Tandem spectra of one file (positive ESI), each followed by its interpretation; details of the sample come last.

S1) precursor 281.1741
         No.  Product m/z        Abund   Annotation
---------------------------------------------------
           1     281.1752           94  precursor
           2     263.1648          100
           3     263.1288           30
           4     263.0693           27
           5     245.1530           48  C16H21O2+
           6     235.1685           24  C15H23O2+
           7     217.1578           27   C15H21O+
           8     217.1224           28  C14H17O2+
           9     207.1009           66  C12H15O3+
          10     203.1424           30   C14H19O+
          11     203.1070           24  C13H15O2+
          12     179.1060           26  C11H15O2+
          13     175.1114           29   C12H15O+
          14     161.0958           29   C11H13O+
          15     149.0958           26   C10H13O+
          16     147.1165           26    C11H15+
          17     133.1008           28
          18     121.1009           30
          19     119.0853           38     C9H11+
          20     109.1010           54     C8H13+
          21     109.0646           24     C7H9O+
          22     107.0853           37     C8H11+
          23     105.0698           26      C8H9+
          24      99.0439           24    C5H7O2+
          25      97.0646           43     C6H9O+
          26      95.0854           36     C7H11+
          27      93.0697           28      C7H9+
          28      81.0699           30      C6H9+
ID: Composition C16H25O4+; not identified further. (p = 0.99). Elutes at 433 s.
Candidates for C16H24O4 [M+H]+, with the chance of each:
C=C1C(C)OC2OC3(C)CCC4C(C)CCC1C24OO3, p=11%
CC1=COC2OC3(C)CCC4C(C)CCC1(C)C24OO3, p=4%
CC1CCC2C(C)(C)C(=O)OC3OC4(C)CCC1C32O4, p=3%
CC1CCC2(C=O)C(CO)=CCCC2C1(C)CC(=O)O, p=3%
something else, p=79%

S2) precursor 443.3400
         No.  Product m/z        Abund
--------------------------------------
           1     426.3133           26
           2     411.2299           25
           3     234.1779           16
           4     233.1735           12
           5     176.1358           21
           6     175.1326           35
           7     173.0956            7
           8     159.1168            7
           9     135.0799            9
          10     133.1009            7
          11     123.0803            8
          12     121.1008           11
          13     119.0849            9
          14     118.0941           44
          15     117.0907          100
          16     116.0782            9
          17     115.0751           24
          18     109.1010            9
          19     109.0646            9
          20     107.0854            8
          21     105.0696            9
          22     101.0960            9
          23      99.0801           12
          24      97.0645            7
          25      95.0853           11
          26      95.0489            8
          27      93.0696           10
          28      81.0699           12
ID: Losses from the precursor: NH3 to 426.3133. Low-mass fragments fit 159.1168 C12H15+, 135.0799 C9H11O+, 123.0803 C8H11O+, 119.0849 C9H11+, 117.0907 C6H13O2+, 115.0751 C6H11O2+, 109.1010 C8H13+, 109.0646 C7H9O+, 107.0854 C8H11+, 105.0696 C8H9+, 101.0960 C6H13O+, 99.0801 C6H11O+, 97.0645 C6H9O+, 95.0853 C7H11+, 95.0489 C6H7O+, 93.0696 C7H9+, 81.0699 C6H9+. No confident formula. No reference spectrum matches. Elutes at 433 s.

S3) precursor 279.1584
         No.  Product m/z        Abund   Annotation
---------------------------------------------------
           1     279.1576          100  precursor
           2     262.1544           91
           3     261.1841           30
           4     261.1480           67  C16H21O3+
           5     244.1439           35
           6     243.1375           32  C16H19O2+
           7     233.1530           49  C15H21O2+
           8     219.1374           31  C14H19O2+
           9     215.1427           35   C15H19O+
          10     201.1268           28   C14H17O+
          11     178.1664           25
          12     177.0904           22  C11H13O2+
          13     173.1320           33    C13H17+
          14     159.1163           38    C12H15+
          15     149.0231           22    C8H5O3+
          16     145.1006           36
          17     135.0801           24    C9H11O+
          18     133.1008           28
          19     131.0851           29    C10H11+
          20     121.1009           38
          21     119.0853           32     C9H11+
          22     109.1009           26     C8H13+
          23     109.0647           23     C7H9O+
          24     107.0852           37     C8H11+
          25     105.0695           29      C8H9+
          26      95.0853           36     C7H11+
          27      93.0697           30      C7H9+
          28      81.0698           25      C6H9+
ID: Likely formula C16H22O4 ([M+H]+, ion C16H23O4+). (p = 0.72). Elutes at 436 s.

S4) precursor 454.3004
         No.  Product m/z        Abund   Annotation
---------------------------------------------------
           1     454.3015            3  precursor
           2     447.3464            2
           3     437.2215            1
           4     419.2004            2
           5     401.1906            1
           6     373.2003            1
           7     308.2001            2
           8     266.1897            1
           9     247.1531            2
          10     189.1116            4   C9H17O4+
          11     175.1330            1
          12     159.1167            1
          13     133.1009            1
          14     131.0700          100   C6H11O3+
          15     121.1007            1
          16     117.0907            5   C6H13O2+
          17     115.0751           15   C6H11O2+
          18     109.1008            1
          19     109.0644            1
          20     107.0852            1
          21     103.0751           11   C5H11O2+
          22      97.0646            4
          23      95.0853            2
          24      93.0697            1
          25      85.0648            2
          26      81.0698            1
ID: Tentative composition C21H44NO9+. (p = 0.66). Elutes at 438 s.

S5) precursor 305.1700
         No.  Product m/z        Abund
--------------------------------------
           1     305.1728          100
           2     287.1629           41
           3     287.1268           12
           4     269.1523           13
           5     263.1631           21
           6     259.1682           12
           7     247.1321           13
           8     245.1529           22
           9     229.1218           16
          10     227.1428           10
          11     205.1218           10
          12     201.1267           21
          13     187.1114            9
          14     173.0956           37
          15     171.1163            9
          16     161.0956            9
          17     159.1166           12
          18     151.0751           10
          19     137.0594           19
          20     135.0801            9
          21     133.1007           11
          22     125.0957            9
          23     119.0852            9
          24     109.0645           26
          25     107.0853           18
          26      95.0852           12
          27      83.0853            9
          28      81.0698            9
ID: Probably not a sample metabolite as such: calcium adduct ion, CaC13H31NO2S+. (p = 0.53). Elutes at 439 s.

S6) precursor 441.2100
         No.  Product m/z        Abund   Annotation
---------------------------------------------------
           1     441.2090          100  precursor
           2     369.1530            2
           3     165.0905            2  C10H13O2+
           4     159.1166            3    C12H15+
           5     157.1009            2    C12H13+
           6     149.0957            2   C10H13O+
           7     147.1168            2    C11H15+
           8     145.1012            3
           9     135.0801            3    C9H11O+
          10     133.1009            3
          11     123.0803            3    C8H11O+
          12     121.1007            2
          13     119.0850            3     C9H11+
          14     118.0940            2
          15     117.0907            5   C6H13O2+
          16     116.0785           12
          17     115.0751           29   C6H11O2+
          18     111.0802            3    C7H11O+
          19     109.1010            3     C8H13+
          20     109.0643            3     C7H9O+
          21     107.0854            4     C8H11+
          22     105.0697            3      C8H9+
          23      99.0438            2    C5H7O2+
          24      97.0646            7     C6H9O+
          25      95.0854            4     C7H11+
          26      93.0698            4      C7H9+
          27      85.0647            2     C5H9O+
          28      81.0699            3      C6H9+
ID: Tentatively (AA-BD)2 linear, O=C(O)CCCCC(=O)OCCCCOC(=O)CCCCC(=O)OCCCCO (C20H34O9, [M+Na]+). Another ion of the same compound would help confirm this. (p = 0.70). Elutes at 441 s.

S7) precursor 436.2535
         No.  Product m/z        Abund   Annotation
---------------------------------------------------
           1     401.2212            7
           2     401.2041            6
           3     383.2209            3
           4     383.1788            4
           5     355.1906            5
           6     329.1584           15
           7     239.1630            3
           8     227.1254            3
           9     201.1116          100  C10H17O4+
          10     183.1011           17  C10H15O3+
          11     151.0751            4   C9H11O2+
          12     147.0648           49   C6H11O4+
          13     135.0799            3
          14     133.1008            3
          15     129.0543           53    C6H9O3+
          16     119.0854            4
          17     111.0438           38    C6H7O2+
          18     109.1010            4
          19     109.0646            4
          20     107.0852            3
          21     105.0695            3
          22     101.0595           23    C5H9O2+
          23      95.0853            4     C7H11+
          24      95.0491            4
          25      93.0697            5      C7H9+
          26      85.0647            3
          27      83.0491            5     C5H7O+
          28      81.0699            3
ID: Likely (AA-BD)2 linear, O=C(O)CCCCC(=O)OCCCCOC(=O)CCCCC(=O)OCCCCO (C20H34O9, [M+NH4]+). Class: Hydroxy acids and derivatives. (p = 0.80). Elutes at 441 s.
Candidates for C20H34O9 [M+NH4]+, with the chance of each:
(AA-BD)2 linear, O=C(O)CCCCC(=O)OCCCCOC(=O)CCCCC(=O)OCCCCO, p=80%
something else, p=20%

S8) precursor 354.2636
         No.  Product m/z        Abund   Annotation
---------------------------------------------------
           1     337.1617            3
           2     319.2255           20  C20H31O3+
           3     319.1892            4
           4     319.1516            4
           5     301.2147           34  C20H29O2+
           6     301.1795            3
           7     283.2045           21   C20H27O+
           8     265.1942           16    C20H25+
           9     223.1478            4
          10     215.1427           55
          11     203.1426            4
          12     197.1320          100
          13     195.1165            4
          14     185.1320            9    C14H17+
          15     173.1319            3
          16     171.1163            5    C13H15+
          17     159.1165            3
          18     157.1008            8    C12H13+
          19     155.1063            9   C9H15O2+
          20     145.1008           16
          21     143.0852           10    C11H11+
          22     131.0852           45    C10H11+
          23     127.1114           26    C8H15O+
          24     119.0852           25     C9H11+
          25     119.0489           10     C8H7O+
          26     109.1010            6     C8H13+
          27     105.0697           11      C8H9+
          28      99.0802            3
ID: Tentative composition C20H36NO4+. (p = 0.61). Elutes at 443 s.
